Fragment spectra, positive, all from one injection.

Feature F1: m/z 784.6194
strong (>30%): 184.0727 [C5H15NO4P+]
medium (5-30%): 784.6196 [precursor] 523.5082 [C34H67O3+] 185.0755
weak (<5%): 524.5133
Assignment: Best ion formula, uncertain: C45H87NO7P+. It comes off at 24.3 min.

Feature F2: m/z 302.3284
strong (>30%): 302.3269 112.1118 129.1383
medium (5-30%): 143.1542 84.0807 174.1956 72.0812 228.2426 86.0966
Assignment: Low-mass fragments fit 174.1956 C9H24N3+, 143.1542 C8H19N2+, 129.1383 C7H17N2+, 86.0966 C5H12N+, 84.0807 C5H10N+, 72.0812 C4H10N+. Possible markers: 84.0807 (lysine or pipecolate immonium). No confident formula. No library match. It comes off at 22.4 min.

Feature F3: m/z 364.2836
strong (>30%): 364.2836 [precursor]
medium (5-30%): 154.0494 [C7H8NO3+] 140.0698 [C7H10NO2+] 128.0701 [C6H10NO2+] 126.0544 [C6H8NO2+] 172.0600 140.0332 [C6H6NO3+] 114.0546 [C5H8NO2+] 152.0699 [C8H10NO2+] 166.0860 [C9H12NO2+ (loss of C13H26O)] 346.2734 [C22H36NO2+ (loss of H2O)]
Assignment: Best ion formula, uncertain: C22H38NO3+. It comes off at 25.0 min.

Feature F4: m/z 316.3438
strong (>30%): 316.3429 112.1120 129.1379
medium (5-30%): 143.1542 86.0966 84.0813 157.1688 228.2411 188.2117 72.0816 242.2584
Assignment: Low-mass fragments fit 157.1688 C9H21N2+, 143.1542 C8H19N2+, 129.1379 C7H17N2+, 112.1120 C7H14N+, 86.0966 C5H12N+, 84.0813 C5H10N+. Possible markers: 86.0966 (leucine or isoleucine immonium), 84.0813 (lysine or pipecolate immonium). No confident formula. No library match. It comes off at 22.4 min.

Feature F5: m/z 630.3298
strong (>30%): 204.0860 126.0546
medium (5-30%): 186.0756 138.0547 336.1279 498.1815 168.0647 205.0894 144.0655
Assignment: Low-mass fragments fit 144.0655 C6H10NO3+, 138.0547 C7H8NO2+, 126.0546 C6H8NO2+. Tentative formulas, best first: C31H52NO10S+, score 0.15. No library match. It comes off at 24.2 min.

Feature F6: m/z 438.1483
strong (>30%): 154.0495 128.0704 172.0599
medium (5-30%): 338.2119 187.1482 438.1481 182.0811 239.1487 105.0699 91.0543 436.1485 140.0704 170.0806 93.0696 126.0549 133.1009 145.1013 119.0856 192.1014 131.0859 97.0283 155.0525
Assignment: Low-mass fragments fit 154.0495 C7H8NO3+, 145.1013 C11H13+, 140.0704 C7H10NO2+, 133.1009 C10H13+, 131.0859 C10H11+, 128.0704 C6H10NO2+, 126.0549 C6H8NO2+, 119.0856 C9H11+, 105.0699 C8H9+, 97.0283 C5H5O2+, 93.0696 C7H9+, 91.0543 C7H7+. Possible markers: 91.0543 (benzyl or tropylium). Tentative formulas, best first: C19H24N3O9+, score 0.30. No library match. It comes off at 24.8 min.

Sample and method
Organism or sample type: Melophlus (sponge)
Extract: dichloromethane-methanol (1:1)
Setting: Guam
Method: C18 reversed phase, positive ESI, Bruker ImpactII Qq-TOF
Material: frozen sponge tissue
Data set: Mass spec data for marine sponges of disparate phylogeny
